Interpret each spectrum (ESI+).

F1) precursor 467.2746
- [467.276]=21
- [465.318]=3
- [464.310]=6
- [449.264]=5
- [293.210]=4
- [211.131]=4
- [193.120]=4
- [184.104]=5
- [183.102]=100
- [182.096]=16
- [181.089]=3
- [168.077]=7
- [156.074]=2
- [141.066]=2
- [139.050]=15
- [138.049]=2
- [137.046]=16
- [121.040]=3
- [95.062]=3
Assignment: By mass alone: 168.077 C7H10N3O2+, 139.050 C6H7N2O2+, 137.046 C5H5N4O+. Elutes at 4.4 min.

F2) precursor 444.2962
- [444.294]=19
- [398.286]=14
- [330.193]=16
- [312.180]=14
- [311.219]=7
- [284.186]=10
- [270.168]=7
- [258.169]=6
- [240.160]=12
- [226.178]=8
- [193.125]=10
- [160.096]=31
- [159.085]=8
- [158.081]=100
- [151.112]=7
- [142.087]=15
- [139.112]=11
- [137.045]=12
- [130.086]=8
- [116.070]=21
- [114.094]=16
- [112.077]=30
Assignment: By mass alone: 158.081 C7H12NO3+, 151.112 C10H15O+, 142.087 C7H12NO2+, 139.112 C9H15O+, 130.086 C6H12NO2+, 116.070 C5H10NO2+. Formula candidates: C23H42NO7+ (score 0.18, explains 60%). Elutes at 4.5 min.

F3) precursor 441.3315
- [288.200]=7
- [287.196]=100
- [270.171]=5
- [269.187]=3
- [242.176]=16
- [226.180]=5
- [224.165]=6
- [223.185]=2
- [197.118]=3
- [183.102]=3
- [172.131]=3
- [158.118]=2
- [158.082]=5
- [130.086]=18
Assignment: Best ion formula, uncertain: C24H45N2O5+. A better scan would help confirm this. (p = 0.77). Elutes at 4.5 min.
Peak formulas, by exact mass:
  130.086: C6H12NO2+
  158.082: C7H12NO3+
  224.165: C13H22NO2+
  226.180: C13H24NO2+
  270.171: C14H24NO4+
  287.196: C14H27N2O4+

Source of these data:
Species: Mus musculus
Mass spectrometer: impact
Health: healthy
Extract: methanol-water (1:1)
Method: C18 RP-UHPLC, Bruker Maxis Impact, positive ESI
Material: caecum tissue
Data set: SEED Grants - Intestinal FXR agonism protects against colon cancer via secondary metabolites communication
Tags: SEED Grants, Mouse, GNPS, Metabolomics
